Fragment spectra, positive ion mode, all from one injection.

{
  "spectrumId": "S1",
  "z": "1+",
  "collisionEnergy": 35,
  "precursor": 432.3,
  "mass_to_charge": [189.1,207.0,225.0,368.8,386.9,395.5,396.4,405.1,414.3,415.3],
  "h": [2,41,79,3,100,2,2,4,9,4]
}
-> Best ion formula, uncertain: C21H38NO8+. This spectrum alone may not be enough to confirm it. Observed at 40.2 min.

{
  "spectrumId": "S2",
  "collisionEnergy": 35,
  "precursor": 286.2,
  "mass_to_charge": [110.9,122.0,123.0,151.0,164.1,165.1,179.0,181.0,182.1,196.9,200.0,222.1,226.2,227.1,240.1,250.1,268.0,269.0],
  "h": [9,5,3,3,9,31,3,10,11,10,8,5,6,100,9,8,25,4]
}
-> Best ion formula, uncertain: C15H28NO4+. This spectrum alone may not be enough to confirm it. The spectrum may be mixed. Observed at 42.5 min.

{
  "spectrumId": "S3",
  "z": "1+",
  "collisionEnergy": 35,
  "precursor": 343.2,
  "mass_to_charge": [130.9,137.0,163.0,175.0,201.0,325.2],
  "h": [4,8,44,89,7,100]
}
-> Best ion formula, uncertain: C20H23O5+. This spectrum alone may not be enough to confirm it. Observed at 42.7 min.

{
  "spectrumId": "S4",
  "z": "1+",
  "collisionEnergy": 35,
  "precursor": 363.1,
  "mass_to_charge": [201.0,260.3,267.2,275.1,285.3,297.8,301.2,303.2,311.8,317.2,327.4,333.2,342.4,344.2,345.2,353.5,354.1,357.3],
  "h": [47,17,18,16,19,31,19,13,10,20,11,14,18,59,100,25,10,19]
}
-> Best ion formula, uncertain: C19H23O7+. This spectrum alone may not be enough to confirm it. Observed at 43.0 min.

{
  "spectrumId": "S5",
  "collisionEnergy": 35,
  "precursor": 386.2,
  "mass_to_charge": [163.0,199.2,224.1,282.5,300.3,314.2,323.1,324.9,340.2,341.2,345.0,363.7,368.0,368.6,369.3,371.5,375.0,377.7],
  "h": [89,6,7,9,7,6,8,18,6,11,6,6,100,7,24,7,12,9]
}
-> Best ion formula, uncertain: C16H36NO9+. This spectrum alone may not be enough to confirm it. Observed at 43.0 min.

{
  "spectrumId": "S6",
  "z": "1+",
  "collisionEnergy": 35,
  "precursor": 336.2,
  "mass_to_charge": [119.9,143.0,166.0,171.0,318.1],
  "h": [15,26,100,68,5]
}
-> Best ion formula, uncertain: C17H26N3O4+. This spectrum alone may not be enough to confirm it. Observed at 43.2 min.

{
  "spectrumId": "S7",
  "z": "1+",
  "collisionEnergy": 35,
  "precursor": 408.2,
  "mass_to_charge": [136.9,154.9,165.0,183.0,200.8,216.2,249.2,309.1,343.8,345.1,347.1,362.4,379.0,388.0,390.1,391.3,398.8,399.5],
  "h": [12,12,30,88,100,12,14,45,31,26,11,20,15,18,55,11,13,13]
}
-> Best ion formula, uncertain: C18H34NO9+. This spectrum alone may not be enough to confirm it. Observed at 44.2 min.

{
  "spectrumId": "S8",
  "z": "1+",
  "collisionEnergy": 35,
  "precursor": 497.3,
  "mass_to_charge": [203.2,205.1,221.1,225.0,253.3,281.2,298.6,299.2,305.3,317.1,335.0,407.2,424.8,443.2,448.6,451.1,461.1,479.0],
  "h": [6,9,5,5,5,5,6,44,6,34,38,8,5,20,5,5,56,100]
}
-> Best ion formula, uncertain: C26H41O9+. This spectrum alone may not be enough to confirm it. Observed at 45.0 min.

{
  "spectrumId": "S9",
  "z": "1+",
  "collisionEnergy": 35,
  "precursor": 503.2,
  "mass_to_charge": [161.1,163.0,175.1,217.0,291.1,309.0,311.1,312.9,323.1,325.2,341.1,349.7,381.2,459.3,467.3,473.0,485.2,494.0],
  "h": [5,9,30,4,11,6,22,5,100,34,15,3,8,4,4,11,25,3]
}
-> Best ion formula, uncertain: C26H31O10+. This spectrum alone may not be enough to confirm it. Confidence 0.65. Observed at 46.2 min.
Chance of each structure for C26H32O11 [M+H-H2O]+: Dehydrodiconiferyl alcohol 4-O-beta-D-glucopyranoside, COc1cc(C2Oc3c(OC)cc(C=CCO)cc3C2CO)ccc1OC1OC(CO)C(O)C(O)C1O, p=0.20; COc1cc(C2Oc3c(OC)cc(C=CCO)cc3C2COC2OC(CO)C(O)C(O)C2O)ccc1O, p=0.03; something else, p=0.77

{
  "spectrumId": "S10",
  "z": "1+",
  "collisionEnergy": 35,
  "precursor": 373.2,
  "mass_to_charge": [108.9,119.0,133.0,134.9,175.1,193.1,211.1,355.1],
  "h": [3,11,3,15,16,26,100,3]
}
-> Best ion formula, uncertain: C19H33O7+. This spectrum alone may not be enough to confirm it. Observed at 47.1 min.

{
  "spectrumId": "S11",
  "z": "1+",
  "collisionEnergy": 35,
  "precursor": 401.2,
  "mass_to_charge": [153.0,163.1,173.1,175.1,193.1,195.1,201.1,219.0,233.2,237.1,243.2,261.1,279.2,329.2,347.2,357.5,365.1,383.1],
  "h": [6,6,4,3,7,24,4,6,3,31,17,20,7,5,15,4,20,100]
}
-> Best ion formula, uncertain: C19H29O9+. This spectrum alone may not be enough to confirm it. Observed at 47.8 min.

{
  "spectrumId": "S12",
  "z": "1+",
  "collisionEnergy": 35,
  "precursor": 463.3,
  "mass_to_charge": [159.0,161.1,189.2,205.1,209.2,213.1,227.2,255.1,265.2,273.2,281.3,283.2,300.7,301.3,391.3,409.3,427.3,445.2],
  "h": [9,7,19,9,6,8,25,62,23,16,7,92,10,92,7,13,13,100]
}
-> Best ion formula, uncertain: C26H39O7+. This spectrum alone may not be enough to confirm it. Observed at 50.1 min.

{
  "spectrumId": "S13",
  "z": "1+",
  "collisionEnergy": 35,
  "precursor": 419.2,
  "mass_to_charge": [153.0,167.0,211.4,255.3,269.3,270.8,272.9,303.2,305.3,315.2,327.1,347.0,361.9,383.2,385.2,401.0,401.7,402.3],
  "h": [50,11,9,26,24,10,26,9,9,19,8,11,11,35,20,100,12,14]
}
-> Best ion formula, uncertain: C18H28N4NaO6+. This spectrum alone may not be enough to confirm it. Observed at 50.5 min.

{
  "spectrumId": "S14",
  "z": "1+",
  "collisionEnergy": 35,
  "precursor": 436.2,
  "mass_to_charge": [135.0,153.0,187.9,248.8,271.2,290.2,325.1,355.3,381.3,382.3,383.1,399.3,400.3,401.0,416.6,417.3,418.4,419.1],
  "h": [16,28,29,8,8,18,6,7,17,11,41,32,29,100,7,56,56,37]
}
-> Best ion formula, uncertain: C19H34NO10+. This spectrum alone may not be enough to confirm it. Observed at 51.3 min.

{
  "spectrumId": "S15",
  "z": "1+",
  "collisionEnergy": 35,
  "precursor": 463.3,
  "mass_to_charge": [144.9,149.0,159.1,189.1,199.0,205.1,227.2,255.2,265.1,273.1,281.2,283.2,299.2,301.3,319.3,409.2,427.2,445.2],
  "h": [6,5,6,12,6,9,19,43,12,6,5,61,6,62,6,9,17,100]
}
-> Best ion formula, uncertain: C26H39O7+. This spectrum alone may not be enough to confirm it. Observed at 51.9 min.

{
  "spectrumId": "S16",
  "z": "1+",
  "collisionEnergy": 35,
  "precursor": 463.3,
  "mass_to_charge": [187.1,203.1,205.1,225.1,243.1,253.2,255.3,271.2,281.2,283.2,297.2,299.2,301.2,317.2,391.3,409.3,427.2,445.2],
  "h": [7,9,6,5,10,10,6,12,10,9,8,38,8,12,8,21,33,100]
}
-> Best ion formula, uncertain: C21H44NaO7S+. This spectrum alone may not be enough to confirm it. Observed at 53.3 min.

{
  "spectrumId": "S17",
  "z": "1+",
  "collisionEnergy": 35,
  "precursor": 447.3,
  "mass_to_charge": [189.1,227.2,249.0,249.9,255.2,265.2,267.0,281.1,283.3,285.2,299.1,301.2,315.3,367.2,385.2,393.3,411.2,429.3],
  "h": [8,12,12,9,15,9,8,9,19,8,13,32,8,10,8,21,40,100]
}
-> Best ion formula, uncertain: C26H39O6+. This spectrum alone may not be enough to confirm it. Observed at 54.6 min.

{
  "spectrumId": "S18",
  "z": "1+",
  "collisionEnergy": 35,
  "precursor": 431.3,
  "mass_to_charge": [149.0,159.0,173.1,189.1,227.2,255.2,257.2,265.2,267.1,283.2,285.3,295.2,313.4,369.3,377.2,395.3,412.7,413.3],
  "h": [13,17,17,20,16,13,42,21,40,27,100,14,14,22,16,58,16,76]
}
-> Best ion formula, uncertain: C24H40NaO5+. This spectrum alone may not be enough to confirm it. Observed at 54.8 min.

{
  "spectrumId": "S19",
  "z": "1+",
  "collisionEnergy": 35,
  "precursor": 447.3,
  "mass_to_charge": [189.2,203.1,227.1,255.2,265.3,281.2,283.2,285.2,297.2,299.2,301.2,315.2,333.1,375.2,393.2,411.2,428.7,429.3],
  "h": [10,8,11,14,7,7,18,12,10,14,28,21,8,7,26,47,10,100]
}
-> Best ion formula, uncertain: C26H39O6+. This spectrum alone may not be enough to confirm it. Observed at 55.4 min.

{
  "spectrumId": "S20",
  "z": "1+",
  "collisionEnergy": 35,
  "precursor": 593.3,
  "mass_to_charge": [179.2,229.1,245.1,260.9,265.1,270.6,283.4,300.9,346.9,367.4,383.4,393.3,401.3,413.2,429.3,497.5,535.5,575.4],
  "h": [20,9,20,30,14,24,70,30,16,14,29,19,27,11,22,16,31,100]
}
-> Best ion formula, uncertain: C32H49O10+. This spectrum alone may not be enough to confirm it. Observed at 55.4 min.

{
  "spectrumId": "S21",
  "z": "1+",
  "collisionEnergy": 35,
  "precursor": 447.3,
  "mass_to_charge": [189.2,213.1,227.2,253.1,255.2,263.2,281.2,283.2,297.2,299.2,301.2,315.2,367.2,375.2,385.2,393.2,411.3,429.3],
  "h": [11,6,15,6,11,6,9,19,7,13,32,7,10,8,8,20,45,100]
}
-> Best ion formula, uncertain: C26H39O6+. This spectrum alone may not be enough to confirm it. Observed at 56.3 min.

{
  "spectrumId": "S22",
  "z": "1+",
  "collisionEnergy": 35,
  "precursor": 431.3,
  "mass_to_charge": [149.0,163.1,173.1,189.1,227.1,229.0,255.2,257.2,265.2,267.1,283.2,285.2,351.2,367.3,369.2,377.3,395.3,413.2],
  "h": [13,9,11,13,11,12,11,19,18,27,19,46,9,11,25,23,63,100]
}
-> Best ion formula, uncertain: C24H40NaO5+. This spectrum alone may not be enough to confirm it. Observed at 56.9 min.

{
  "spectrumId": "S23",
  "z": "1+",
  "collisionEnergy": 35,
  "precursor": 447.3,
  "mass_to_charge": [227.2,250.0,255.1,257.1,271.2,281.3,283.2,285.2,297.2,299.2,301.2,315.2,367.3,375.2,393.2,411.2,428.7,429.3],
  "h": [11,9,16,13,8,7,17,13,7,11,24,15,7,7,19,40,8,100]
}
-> Best ion formula, uncertain: C26H39O6+. This spectrum alone may not be enough to confirm it. Observed at 57.2 min.

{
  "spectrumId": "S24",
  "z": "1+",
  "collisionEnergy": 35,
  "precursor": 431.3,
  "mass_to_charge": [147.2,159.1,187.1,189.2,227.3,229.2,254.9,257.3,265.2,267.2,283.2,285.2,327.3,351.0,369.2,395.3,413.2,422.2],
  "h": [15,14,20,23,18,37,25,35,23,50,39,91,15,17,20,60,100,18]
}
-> Best ion formula, uncertain: C24H40NaO5+. This spectrum alone may not be enough to confirm it. Observed at 57.3 min.

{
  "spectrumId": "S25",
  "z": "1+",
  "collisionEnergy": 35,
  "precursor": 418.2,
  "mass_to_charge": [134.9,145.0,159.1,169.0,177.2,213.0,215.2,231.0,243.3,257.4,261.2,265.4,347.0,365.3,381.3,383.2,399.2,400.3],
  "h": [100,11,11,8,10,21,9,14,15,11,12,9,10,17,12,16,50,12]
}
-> Best ion formula, uncertain: C19H32NO9+. This spectrum alone may not be enough to confirm it. Observed at 57.6 min.

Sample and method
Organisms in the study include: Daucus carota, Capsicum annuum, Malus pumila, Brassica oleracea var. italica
Instrument: LTQ-FT (Thermo Fisher Scientific)
Run details: isolate: KDRI2022_SE62_KP008; organism: Capsicum annuum; tissue: fruit
Study: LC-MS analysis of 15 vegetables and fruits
